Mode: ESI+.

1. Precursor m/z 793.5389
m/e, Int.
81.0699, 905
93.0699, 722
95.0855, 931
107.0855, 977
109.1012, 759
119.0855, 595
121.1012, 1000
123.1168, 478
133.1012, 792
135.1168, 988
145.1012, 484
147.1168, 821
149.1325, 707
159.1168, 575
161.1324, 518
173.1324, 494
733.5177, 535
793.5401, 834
Neutral losses: C2H4O2 to 733.5177. Small ions: 173.1324 C13H17+, 161.1324 C12H17+, 159.1168 C12H15+, 149.1325 C11H17+, 147.1168 C11H15+, 145.1012 C11H13+, 135.1168 C10H15+, 133.1012 C10H13+, 123.1168 C9H15+, 119.0855 C9H11+, 109.1012 C8H13+, 107.0855 C8H11+, 95.0855 C7H11+, 93.0699 C7H9+, 81.0699 C6H9+. No confident formula. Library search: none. It comes off at 375 s.

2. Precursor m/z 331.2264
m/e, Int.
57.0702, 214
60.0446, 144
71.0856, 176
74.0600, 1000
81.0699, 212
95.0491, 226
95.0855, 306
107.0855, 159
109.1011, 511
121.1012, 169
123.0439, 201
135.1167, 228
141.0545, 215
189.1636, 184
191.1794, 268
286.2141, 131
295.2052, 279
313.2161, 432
Composition C21H31O3+; not identified further. Confidence 1.00. It comes off at 378 s.
Annotated peaks: 313.2161 C21H29O2+ loss of H2O; 295.2052 C21H27O+ loss of 2 H2O; 191.1794 C14H23+ loss of C7H8O3; 189.1636 C14H21+ loss of C7H10O3; 141.0545 C7H9O3+ loss of C14H22; 135.1167 C10H15+ loss of C11H16O3; 123.0439 C7H7O2+; 109.1011 C8H13+; 107.0855 C8H11+; 95.0855 C7H11+; 95.0491 C6H7O+; 81.0699 C6H9+; 71.0856 C5H11+; 57.0702 C4H9+

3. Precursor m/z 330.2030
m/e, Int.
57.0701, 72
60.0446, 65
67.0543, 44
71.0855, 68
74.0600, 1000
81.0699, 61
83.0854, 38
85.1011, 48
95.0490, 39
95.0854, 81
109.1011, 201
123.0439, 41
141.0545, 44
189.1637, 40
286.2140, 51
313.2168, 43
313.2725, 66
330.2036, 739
Best ion formula, uncertain: C18H29NNaO3+. This ion alone may not settle the call. Confidence 0.75. It comes off at 379 s.
Annotated peaks: 330.2036 precursor; 286.2140 C17H29NNaO+ loss of CO2; 189.1637 C14H21+ loss of C4H8NNaO3; 141.0545 C7H9O3+ loss of C11H20NNa; 123.0439 C7H7O2+; 109.1011 C8H13+; 95.0854 C7H11+; 85.1011 C6H13+; 81.0699 C6H9+; 74.0600 C3H8NO+; 71.0855 C5H11+; 67.0543 C5H7+; 60.0446 C2H6NO+; 57.0701 C4H9+

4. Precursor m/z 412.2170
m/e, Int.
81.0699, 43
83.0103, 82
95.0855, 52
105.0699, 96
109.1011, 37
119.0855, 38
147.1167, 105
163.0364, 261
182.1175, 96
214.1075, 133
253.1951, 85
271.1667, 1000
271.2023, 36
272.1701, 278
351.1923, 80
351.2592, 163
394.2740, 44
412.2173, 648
Ion C23H32NaO5+, likely [M+Na]+ of C23H32O5; structure open. The selected precursor is its M+1 isotope peak. Confidence 0.82. It comes off at 381 s.

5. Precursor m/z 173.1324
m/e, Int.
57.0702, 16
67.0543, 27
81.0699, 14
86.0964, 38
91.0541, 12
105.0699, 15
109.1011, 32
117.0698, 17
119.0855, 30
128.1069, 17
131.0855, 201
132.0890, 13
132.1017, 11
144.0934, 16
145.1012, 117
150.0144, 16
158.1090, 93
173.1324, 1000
Neutral losses: C2H4 to 145.1012, C3H6 to 131.0855. Small ions: 145.1012 C11H13+, 131.0855 C10H11+, 119.0855 C9H11+, 117.0698 C9H9+, 105.0699 C8H9+, 91.0541 C7H7+, 81.0699 C6H9+, 67.0543 C5H7+. No confident formula. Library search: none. It comes off at 381 s.

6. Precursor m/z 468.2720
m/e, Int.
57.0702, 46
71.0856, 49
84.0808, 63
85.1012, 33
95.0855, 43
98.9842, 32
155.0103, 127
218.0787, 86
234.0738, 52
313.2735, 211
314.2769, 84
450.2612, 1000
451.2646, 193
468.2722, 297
Ion C26H39NNaO5+, likely [M+Na]+ of C26H39NO5; structure open. Confidence 0.84. It comes off at 385 s.
Annotated peaks: 468.2722 precursor; 450.2612 C26H37NNaO4+ loss of H2O; 234.0738 C10H13NNaO4+; 218.0787 C10H13NNaO3+; 95.0855 C7H11+; 84.0808 C5H10N+; 71.0856 C5H11+; 57.0702 C4H9+

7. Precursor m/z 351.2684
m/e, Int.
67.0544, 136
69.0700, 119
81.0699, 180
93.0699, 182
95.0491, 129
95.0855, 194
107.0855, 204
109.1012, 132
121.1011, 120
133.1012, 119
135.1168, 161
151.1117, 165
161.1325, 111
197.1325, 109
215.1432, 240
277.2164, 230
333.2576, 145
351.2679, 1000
Neutral losses: H2O to 333.2576. Small ions: 161.1325 C12H17+, 151.1117 C10H15O+, 135.1168 C10H15+, 133.1012 C10H13+, 109.1012 C8H13+, 107.0855 C8H11+, 95.0855 C7H11+, 95.0491 C6H7O+, 93.0699 C7H9+, 81.0699 C6H9+, 69.0700 C5H9+, 67.0544 C5H7+. No confident formula. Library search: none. It comes off at 386 s.

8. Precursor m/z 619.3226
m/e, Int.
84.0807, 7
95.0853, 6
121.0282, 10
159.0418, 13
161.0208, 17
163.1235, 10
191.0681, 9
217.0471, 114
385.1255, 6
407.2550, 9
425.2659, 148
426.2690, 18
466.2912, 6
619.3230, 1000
Ion C35H48NaO8+, likely [M+Na]+ of C35H48O8; structure open. Confidence 0.73. It comes off at 387 s.
Annotated peaks: 619.3230 precursor; 425.2659 C25H38NaO4+ loss of C10H10O4; 407.2550 C25H36NaO3+; 385.1255 C19H22NaO7+; 217.0471 C10H10NaO4+; 191.0681 C9H12NaO3+; 161.0208 C7H6NaO3+; 159.0418 C8H8NaO2+; 121.0282 C7H5O2+

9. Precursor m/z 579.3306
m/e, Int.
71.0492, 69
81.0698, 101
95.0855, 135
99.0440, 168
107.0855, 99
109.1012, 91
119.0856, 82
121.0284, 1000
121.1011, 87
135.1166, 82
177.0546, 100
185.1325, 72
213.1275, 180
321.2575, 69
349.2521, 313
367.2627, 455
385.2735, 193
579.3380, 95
Best ion formula, uncertain: C35H47O7+. Confidence 0.81. It comes off at 388 s.
Annotated peaks: 579.3380 precursor; 385.2735 C25H37O3+ loss of C10H10O4; 367.2627 C25H35O2+; 349.2521 C25H33O+; 321.2575 C24H33+; 213.1275 C15H17O+; 185.1325 C14H17+; 177.0546 C10H9O3+; 135.1166 C10H15+; 121.0284 C7H5O2+; 119.0856 C9H11+; 109.1012 C8H13+; 107.0855 C8H11+; 99.0440 C5H7O2+; 95.0855 C7H11+; 81.0698 C6H9+; 71.0492 C4H7O+

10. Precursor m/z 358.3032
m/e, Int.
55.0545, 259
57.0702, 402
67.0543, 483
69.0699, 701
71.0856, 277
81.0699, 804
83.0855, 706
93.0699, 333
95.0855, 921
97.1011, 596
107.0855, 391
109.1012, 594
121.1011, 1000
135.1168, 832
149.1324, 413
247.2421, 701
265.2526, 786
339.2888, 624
Probably MG 18:1, C21H40O4, as [M+H]+. The selected precursor is its M+1 isotope peak. Confidence 0.87. It comes off at 394 s.

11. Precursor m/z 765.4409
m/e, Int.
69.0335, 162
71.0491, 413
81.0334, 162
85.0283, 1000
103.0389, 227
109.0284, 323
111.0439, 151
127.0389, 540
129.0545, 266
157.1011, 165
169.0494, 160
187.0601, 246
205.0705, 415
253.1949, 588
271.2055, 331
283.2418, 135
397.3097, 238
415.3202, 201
[M+H]+ of C41H64O13; a weak lead is CC(=O)OCC1OC(OC2CCC3(C)C(=CCC4C3CCC3(C)C4CC4OC5(CCC(C)CO5)C(C)C43)C2)C(OC2OC(C)C(O)C(O)C2O)C(O)C1O or something close to it. Confidence 0.52. It comes off at 396 s.
Annotated peaks: 415.3202 C27H43O3+; 397.3097 C27H41O2+; 283.2418 C21H31+; 271.2055 C19H27O+; 253.1949 C19H25+; 205.0705 C8H13O6+; 187.0601 C8H11O5+; 169.0494 C8H9O4+; 157.1011 C12H13+; 129.0545 C6H9O3+; 127.0389 C6H7O3+; 111.0439 C6H7O2+; 109.0284 C6H5O2+; 103.0389 C4H7O3+; 85.0283 C4H5O2+; 81.0334 C5H5O+; 71.0491 C4H7O+; 69.0335 C4H5O+
Ranked candidates for C41H64O13 [M+H]+: CC(=O)OCC1OC(OC2CCC3(C)C(=CCC4C3CCC3(C)C4CC4OC5(CCC(C)CO5)C(C)C43)C2)C(OC2OC(C)C(O)C(O)C2O)C(O)C1O, p=0.40; not listed, p=0.60

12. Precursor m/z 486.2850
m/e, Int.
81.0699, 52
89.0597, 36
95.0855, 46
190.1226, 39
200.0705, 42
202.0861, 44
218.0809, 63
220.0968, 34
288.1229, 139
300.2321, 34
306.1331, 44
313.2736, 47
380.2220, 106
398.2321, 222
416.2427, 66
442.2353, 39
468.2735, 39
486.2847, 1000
Best ion formula, uncertain: C28H40NO6+. This scan alone may not settle the call. Confidence 0.80. It comes off at 416 s.
Annotated peaks: 486.2847 precursor; 468.2735 C28H38NO5+ loss of H2O; 442.2353 C26H34O6+•; 416.2427 C24H34NO5+ loss of C4H6O; 398.2321 C24H32NO4+ loss of C4H8O2; 380.2220 C24H30NO3+ loss of C4H10O3; 306.1331 C16H20NO5+ loss of C12H20O; 300.2321 C20H30NO+ loss of C8H10O5; 288.1229 C16H18NO4+ loss of C12H22O2; 220.0968 C12H14NO3+; 218.0809 C12H12NO3+; 202.0861 C12H12NO2+; 200.0705 C12H10NO2+; 190.1226 C12H16NO+; 95.0855 C7H11+; 81.0699 C6H9+

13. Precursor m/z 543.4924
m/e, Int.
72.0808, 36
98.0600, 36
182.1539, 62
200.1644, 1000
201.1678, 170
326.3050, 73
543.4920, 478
Ranked ion formulas (unconfirmed): C32H67N2O2S+ (score 0.09, explains 81%). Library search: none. It comes off at 419 s.

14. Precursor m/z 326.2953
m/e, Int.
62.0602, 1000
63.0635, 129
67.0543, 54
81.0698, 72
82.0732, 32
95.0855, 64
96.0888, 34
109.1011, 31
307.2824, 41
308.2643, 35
Small ions: 95.0855 C7H11+, 81.0698 C6H9+, 67.0543 C5H7+, 62.0602 C2H8NO+. No confident formula. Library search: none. It comes off at 428 s.

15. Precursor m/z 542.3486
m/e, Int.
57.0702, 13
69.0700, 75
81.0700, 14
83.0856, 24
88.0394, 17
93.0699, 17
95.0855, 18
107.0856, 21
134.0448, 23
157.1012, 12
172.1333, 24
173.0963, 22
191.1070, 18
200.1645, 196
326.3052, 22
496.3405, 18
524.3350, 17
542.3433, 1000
Ranked ion formulas (unconfirmed): C32H48NO6+ (score 0.84, explains 100%). Under C32H48NO6+: fragments: 524.3350 C32H46NO5+, 496.3405 C31H46NO4+, 326.3052 C20H40NO2+, 200.1645 C11H22NO2+, 191.1070 C12H15O2+, 173.0963 C12H13O+, 172.1333 C9H18NO2+, 157.1012 C12H13+, 134.0448 C4H8NO4+, 107.0856 C8H11+, 95.0855 C7H11+, 93.0699 C7H9+, 88.0394 C3H6NO2+, 83.0856 C6H11+, 81.0700 C6H9+, 69.0700 C5H9+, 57.0702 C4H9+. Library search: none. It comes off at 432 s.

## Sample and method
Organism: Alternaria
Acquired on: Q Exactive
Sample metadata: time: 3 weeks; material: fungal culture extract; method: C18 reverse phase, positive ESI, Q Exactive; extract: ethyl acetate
Title: Chemical and Genetic Fungal Diversity
Keywords: LCMS, ALTERNARIA
